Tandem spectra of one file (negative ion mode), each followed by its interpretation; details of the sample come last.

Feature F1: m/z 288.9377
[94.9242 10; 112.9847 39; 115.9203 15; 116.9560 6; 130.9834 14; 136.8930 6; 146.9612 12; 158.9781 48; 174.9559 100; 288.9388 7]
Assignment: Likely inorganic or metal-containing ion. Estimated probability 0.80. It comes off at 15.8 min. Energy setting: 25.

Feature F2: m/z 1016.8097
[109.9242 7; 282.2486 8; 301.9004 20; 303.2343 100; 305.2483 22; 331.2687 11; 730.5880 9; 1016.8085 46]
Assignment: Ion C61H111NO8P-, likely [M-H]- of C61H112NO8P; structure open. Likely class: Glycerophospholipids. Estimated probability 0.88. It comes off at 15.8 min. Energy setting: 25.
Annotated peaks: 303.2343 C20H31O2-; 1016.8085 C61H111NO8P- (precursor)
Structure candidates for C61H112NO8P [M-H]-, most likely first: CCCCCC=CCC=CCC=CCC=CCCCC(=O)OC(COC=CCCCCCCCCCCCCCCCC)COP(=O)(O)OCCNC(=O)CCCCCCCCCCCCCCCCC, p=0.09; CCCCCC=CCC=CCC=CCC=CCCCC(=O)OC(COC=CCCCCCCCCCCCCCCCCCCCC)COP(=O)(O)OCCNC(=O)CCCCCCCCCCCCC, p=0.05; CCC=CCC=CCC=CCC=CCCCCCCC(=O)OC(COC=CCCCCCCCCCCCCCCCCCCCCCC)COP(=O)(O)OCCNC(=O)CCCCCCCCCCC, p=0.04; CCCCCC=CCC=CCC=CCC=CCCCC(=O)OC(COC=CCCCCCCCCCCCCCCCCCC)COP(=O)(O)OCCNC(=O)CCCCCCCCCCCCCCC, p=0.04; something else, p=0.78

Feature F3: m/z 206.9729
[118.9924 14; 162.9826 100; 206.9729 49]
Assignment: Likely inorganic or metal-containing ion. Estimated probability 0.80. It comes off at 15.8 min. Energy setting: 25.

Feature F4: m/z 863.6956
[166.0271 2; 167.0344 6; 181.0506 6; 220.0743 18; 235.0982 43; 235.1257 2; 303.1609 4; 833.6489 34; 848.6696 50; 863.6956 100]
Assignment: [M-H]- of C59H92O4; best candidate, uncertain: Ubiquinol, COc1c(O)c(C)c(CC=C(C)CCC=C(C)CCC=C(C)CCC=C(C)CCC=C(C)CCC=C(C)CCC=C(C)CCC=C(C)CCC=C(C)CCC=C(C)C)c(O)c1OC. Likely class: Prenol lipids. Estimated probability 0.58. It comes off at 15.8 min. Energy setting: 25.
Annotated peaks: 181.0506 C9H9O4-; 220.0743 C12H12O4-•; 235.0982 C13H15O4-; 303.1609 C18H23O4-; 833.6489 C57H85O4-; 848.6696 C58H88O4-•; 863.6956 C59H91O4- (precursor)
Structure candidates for C59H92O4 [M-H]-, most likely first: Ubiquinol, COc1c(O)c(C)c(CC=C(C)CCC=C(C)CCC=C(C)CCC=C(C)CCC=C(C)CCC=C(C)CCC=C(C)CCC=C(C)CCC=C(C)CCC=C(C)C)c(O)c1OC, p=0.58; COc1c(O)c(C)c2c(c1OC)OC(C)(CCC=C(C)CCC=C(C)CCC=C(C)CCC=C(C)CCC=C(C)CCC=C(C)CCC=C(C)CCC=C(C)CCC=C(C)C)CC2, p=0.12; something else, p=0.30

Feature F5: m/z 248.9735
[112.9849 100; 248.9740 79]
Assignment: Likely inorganic or metal-containing ion. A better scan would help confirm this. Estimated probability 0.78. The spectrum may be mixed. It comes off at 15.8 min. Energy setting: 25.

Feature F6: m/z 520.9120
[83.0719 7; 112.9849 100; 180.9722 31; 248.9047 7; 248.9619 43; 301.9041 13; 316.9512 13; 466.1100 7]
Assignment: Likely inorganic or metal-containing ion. Estimated probability 0.80. It comes off at 15.9 min. Energy setting: 25.

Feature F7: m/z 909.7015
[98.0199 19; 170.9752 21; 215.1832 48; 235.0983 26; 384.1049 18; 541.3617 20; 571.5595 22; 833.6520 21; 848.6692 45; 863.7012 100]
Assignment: Tentative composition C60H93O6-. It comes off at 15.9 min. Energy setting: 25.

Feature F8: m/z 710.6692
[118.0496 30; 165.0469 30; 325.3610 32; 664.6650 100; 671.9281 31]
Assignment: Composition C44H88NO5-; not identified further. It comes off at 15.9 min. Energy setting: 25.

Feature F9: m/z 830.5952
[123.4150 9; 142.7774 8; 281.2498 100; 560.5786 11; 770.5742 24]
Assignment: Likely the lipid PC 36:2 (C44H84NO8P, [M+HCOO]-). Estimated probability 0.81. It comes off at 15.9 min. Energy setting: 25.
Annotated peaks: 281.2498 C18H33O2-; 560.5786 C38H74NO-; 770.5742 C43H81NO8P-

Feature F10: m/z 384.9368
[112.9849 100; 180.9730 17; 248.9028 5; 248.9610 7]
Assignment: Probably not a sample metabolite as such: salt cluster ion, C6O6F9Na2-. Estimated probability 0.96. It comes off at 15.9 min. Energy setting: 25.

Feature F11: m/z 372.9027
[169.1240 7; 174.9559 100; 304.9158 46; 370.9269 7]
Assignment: Likely inorganic or metal-containing ion. Estimated probability 0.65. It comes off at 15.9 min. Energy setting: 25.

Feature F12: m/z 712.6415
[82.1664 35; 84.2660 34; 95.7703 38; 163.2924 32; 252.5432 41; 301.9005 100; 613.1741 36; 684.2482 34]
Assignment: Tentative composition C44H87ClNO3-. This ion alone may not settle the call. Much of the strong signal is not assigned to this ion. It comes off at 15.9 min. Energy setting: 25.

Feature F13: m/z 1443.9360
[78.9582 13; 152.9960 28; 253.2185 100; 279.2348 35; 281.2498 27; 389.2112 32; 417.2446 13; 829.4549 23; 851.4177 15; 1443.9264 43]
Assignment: Tentative composition C79H138NaO17P2-. This ion alone may not settle the call. Estimated probability 0.79. It comes off at 15.9 min. Energy setting: 25.
Annotated peaks: 253.2185 C16H29O2-; 279.2348 C18H31O2-; 281.2498 C18H33O2-; 417.2446 C28H33O3-; 1443.9264 C79H138NaO17P2- (precursor)

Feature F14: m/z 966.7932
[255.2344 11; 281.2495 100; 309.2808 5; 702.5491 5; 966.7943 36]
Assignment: Ion C57H109NO8P-, likely [M-H]- of C57H110NO8P; structure open. Likely class: Glycerophospholipids. Estimated probability 0.96. It comes off at 15.9 min. Energy setting: 25.
Annotated peaks: 255.2344 C16H31O2-; 281.2495 C18H33O2-; 309.2808 C20H37O2-; 966.7943 C57H109NO8P- (precursor)
Structure candidates for C57H110NO8P [M-H]-, most likely first: CCCCCCC=CCCCCCCCCCC(=O)OC(COC=CCCCCCCCCCCCCCCCC)COP(=O)(O)OCCNC(=O)CCCCCCCCCCCCCCC, p=0.27; something else, p=0.73

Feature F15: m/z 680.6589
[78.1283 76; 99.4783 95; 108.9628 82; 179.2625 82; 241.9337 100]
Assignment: Tentative composition C43H86NO4-. A better scan would help confirm this. Much of the strong signal is not assigned to this ion. It comes off at 15.9 min. Energy setting: 25.

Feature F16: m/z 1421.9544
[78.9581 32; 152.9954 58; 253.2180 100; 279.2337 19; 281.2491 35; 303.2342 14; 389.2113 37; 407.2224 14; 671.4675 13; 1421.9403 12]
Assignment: Tentative composition C79H139O17P2-. Likely class: Glycerophospholipids. A better scan would help confirm this. Estimated probability 0.79. It comes off at 15.9 min. Energy setting: 25.
Annotated peaks: 152.9954 C3H6O5P-; 253.2180 C16H29O2-; 279.2337 C18H31O2-; 281.2491 C18H33O2-; 303.2342 C20H31O2-; 389.2113 C19H34O6P-; 407.2224 C19H36O7P-; 1421.9403 C79H139O17P2- (precursor)

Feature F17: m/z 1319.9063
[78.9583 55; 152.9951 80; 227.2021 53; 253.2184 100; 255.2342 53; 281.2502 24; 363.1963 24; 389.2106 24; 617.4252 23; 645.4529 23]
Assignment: Likely the lipid CL 62:2 (C71H134O17P2, [M-H]-). Estimated probability 0.82. It comes off at 15.9 min. Energy setting: 25.
Annotated peaks: 227.2021 C14H27O2-; 253.2184 C16H29O2-; 255.2342 C16H31O2-; 281.2502 C18H33O2-; 363.1963 C17H32O6P-; 389.2106 C19H34O6P-

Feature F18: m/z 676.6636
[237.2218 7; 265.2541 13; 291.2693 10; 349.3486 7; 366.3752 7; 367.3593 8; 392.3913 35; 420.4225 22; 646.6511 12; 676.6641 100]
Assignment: A weak lead: Cer 44:1;O2, C44H87NO3, [M-H]-. Estimated probability 0.62. It comes off at 15.9 min. Energy setting: 25.
Annotated peaks: 265.2541 C18H33O-; 291.2693 C20H35O-; 349.3486 C24H45O-; 366.3752 C24H48NO-; 367.3593 C24H47O2-; 392.3913 C26H50NO-; 420.4225 C28H54NO-; 646.6511 C43H84NO2-; 676.6641 C44H86NO3- (precursor)

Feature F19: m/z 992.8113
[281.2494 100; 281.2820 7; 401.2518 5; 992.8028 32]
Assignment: Tentative composition C59H111NO8P-. A better scan would help confirm this. Estimated probability 0.73. It comes off at 15.9 min. Energy setting: 25.
Annotated peaks: 281.2494 C18H33O2-; 992.8028 C59H111NO8P- (precursor)

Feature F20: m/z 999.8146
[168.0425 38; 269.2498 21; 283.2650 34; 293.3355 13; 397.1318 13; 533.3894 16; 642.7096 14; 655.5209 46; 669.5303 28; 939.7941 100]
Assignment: Ion C57H112N2O9P-, likely [M+HCOO]- of C56H111N2O7P; structure open. Estimated probability 0.79. It comes off at 16.0 min. Energy setting: 25.
Annotated peaks: 168.0425 C8H8O4-•; 269.2498 C17H33O2-; 283.2650 C18H35O2-; 655.5209 C37H72N2O5P-; 939.7941 C55H108N2O7P-
Structure candidates for C56H112N2O7P [M+HCOO]-, most likely first: CCCCCCCCCCCCCC=CC(OC(=O)CCCCCCCCCCCCCCCC)C(COP(=O)(O)OCC[N+](C)(C)C)NC(=O)CCCCCCCCCCCCCCC, p=0.07; CCCCCCCCCCCCC=CC(OC(=O)CCCCCCCCCCCCCCCCC)C(COP(=O)(O)OCC[N+](C)(C)C)NC(=O)CCCCCCCCCCCCCCC, p=0.06; CCCCCCCCCCCCC=CC(OC(=O)CCCCCCCCCCCCCCCC)C(COP(=O)(O)OCC[N+](C)(C)C)NC(=O)CCCCCCCCCCCCCCCC, p=0.04; something else, p=0.83

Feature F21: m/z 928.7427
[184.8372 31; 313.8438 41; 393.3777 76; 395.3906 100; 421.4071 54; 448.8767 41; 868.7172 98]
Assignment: A weak lead: PC O-44:2, C52H102NO7P, [M+HCOO]-. Estimated probability 0.52. It comes off at 16.0 min. Energy setting: 25.
Annotated peaks: 395.3906 C26H51O2-; 421.4071 C28H53O2-; 868.7172 C51H99NO7P-

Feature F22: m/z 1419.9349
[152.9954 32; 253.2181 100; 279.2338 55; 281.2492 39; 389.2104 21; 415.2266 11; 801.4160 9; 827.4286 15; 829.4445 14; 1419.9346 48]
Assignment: A weak lead: CL 68:5, C77H140O17P2, [M+Na-2H]-. This ion alone may not settle the call. Estimated probability 0.50. It comes off at 16.0 min. Energy setting: 25.
Annotated peaks: 253.2181 C16H29O2-; 279.2338 C18H31O2-; 281.2492 C18H33O2-; 1419.9346 C77H138NaO17P2- (precursor)

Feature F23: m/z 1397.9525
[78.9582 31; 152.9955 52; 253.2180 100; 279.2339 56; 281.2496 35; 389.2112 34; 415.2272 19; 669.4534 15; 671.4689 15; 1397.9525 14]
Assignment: A weak lead: CL 68:5, C77H140O17P2, [M-H]-. A better scan would help confirm this. Estimated probability 0.50. It comes off at 16.0 min. Energy setting: 25.
Annotated peaks: 152.9955 C3H6O5P-; 253.2180 C16H29O2-; 279.2339 C18H31O2-; 281.2496 C18H33O2-; 389.2112 C19H34O6P-; 415.2272 C21H36O6P-; 1397.9525 C77H139O17P2- (precursor)

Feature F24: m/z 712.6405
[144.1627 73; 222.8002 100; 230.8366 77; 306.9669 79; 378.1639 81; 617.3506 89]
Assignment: Tentative composition C44H87ClNO3-. This ion alone may not settle the call. Much of the strong signal is not assigned to this ion. It comes off at 16.0 min. Energy setting: 25.

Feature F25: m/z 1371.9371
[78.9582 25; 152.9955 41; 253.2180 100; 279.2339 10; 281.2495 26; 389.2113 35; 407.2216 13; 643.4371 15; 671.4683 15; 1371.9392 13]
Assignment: Tentative composition C75H137O17P2-. Estimated probability 0.61. It comes off at 16.0 min. Energy setting: 25.
Annotated peaks: 152.9955 C3H6O5P-; 253.2180 C16H29O2-; 279.2339 C18H31O2-; 281.2495 C18H33O2-; 389.2113 C19H34O6P-; 407.2216 C19H36O7P-; 1371.9392 C75H137O17P2- (precursor)

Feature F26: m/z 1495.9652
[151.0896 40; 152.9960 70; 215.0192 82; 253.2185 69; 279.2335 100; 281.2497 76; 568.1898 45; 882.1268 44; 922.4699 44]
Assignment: Tentative composition C83H142NaO17P2-. This ion alone may not settle the call. Estimated probability 0.64. It comes off at 16.0 min. Energy setting: 25.
Annotated peaks: 253.2185 C16H29O2-; 279.2335 C18H31O2-; 281.2497 C18H33O2-

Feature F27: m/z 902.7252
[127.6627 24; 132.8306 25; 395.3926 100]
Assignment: Tentative composition C51H101NO9P-. A better scan would help confirm this. It comes off at 16.1 min. Energy setting: 25.

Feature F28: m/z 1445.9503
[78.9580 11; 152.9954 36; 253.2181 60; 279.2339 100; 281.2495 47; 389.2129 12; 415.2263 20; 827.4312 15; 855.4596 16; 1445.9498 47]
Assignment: Tentative composition C79H140NaO17P2-. This ion alone may not settle the call. Estimated probability 0.71. It comes off at 16.1 min. Energy setting: 25.
Annotated peaks: 253.2181 C16H29O2-; 279.2339 C18H31O2-; 281.2495 C18H33O2-; 389.2129 C26H29O3-; 1445.9498 C79H140NaO17P2- (precursor)

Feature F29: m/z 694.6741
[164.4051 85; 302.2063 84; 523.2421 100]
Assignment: Tentative composition C44H88NO4-. A better scan would help confirm this. Much of the strong signal is not assigned to this ion. It comes off at 16.1 min. Energy setting: 25.

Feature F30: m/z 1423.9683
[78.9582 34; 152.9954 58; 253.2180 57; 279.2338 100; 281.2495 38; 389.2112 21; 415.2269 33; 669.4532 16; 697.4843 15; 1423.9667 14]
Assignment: Tentative composition C79H141O17P2-. Estimated probability 0.72. It comes off at 16.1 min. Energy setting: 25.
Annotated peaks: 152.9954 C3H6O5P-; 253.2180 C16H29O2-; 279.2338 C18H31O2-; 281.2495 C18H33O2-; 389.2112 C19H34O6P-; 415.2269 C21H36O6P-; 1423.9667 C79H141O17P2- (precursor)

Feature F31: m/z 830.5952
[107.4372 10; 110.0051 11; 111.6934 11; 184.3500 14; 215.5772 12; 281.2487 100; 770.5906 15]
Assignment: Likely the lipid PC 36:2 (C44H84NO8P, [M+HCOO]-). Estimated probability 0.81. It comes off at 16.1 min. Energy setting: 25.
Annotated peaks: 281.2487 C18H33O2-

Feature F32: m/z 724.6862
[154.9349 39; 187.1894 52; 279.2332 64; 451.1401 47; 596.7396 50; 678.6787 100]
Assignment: Composition C45H90NO5-; not identified further. A better scan would help confirm this. Much of the strong signal is not assigned to this ion. It comes off at 16.1 min. Energy setting: 25.

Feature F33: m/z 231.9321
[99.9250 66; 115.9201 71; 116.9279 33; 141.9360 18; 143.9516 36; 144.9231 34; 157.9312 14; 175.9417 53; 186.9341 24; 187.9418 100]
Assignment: Likely inorganic or metal-containing ion. Estimated probability 0.80. It comes off at 16.1 min. Energy setting: 25.

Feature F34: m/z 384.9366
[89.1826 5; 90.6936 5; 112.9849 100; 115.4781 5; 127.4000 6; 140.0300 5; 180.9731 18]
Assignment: Probably not a sample metabolite as such: salt cluster ion, C6O6F9Na2-. A better scan would help confirm this. Estimated probability 0.92. It comes off at 16.2 min. Energy setting: 25.

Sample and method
Organism: Homo sapiens
MS platform: ABI Sciex 6600 TripleTOF
Strain: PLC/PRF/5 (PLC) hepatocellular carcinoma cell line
Genotype: wild type
Material: Cultured cells
Sample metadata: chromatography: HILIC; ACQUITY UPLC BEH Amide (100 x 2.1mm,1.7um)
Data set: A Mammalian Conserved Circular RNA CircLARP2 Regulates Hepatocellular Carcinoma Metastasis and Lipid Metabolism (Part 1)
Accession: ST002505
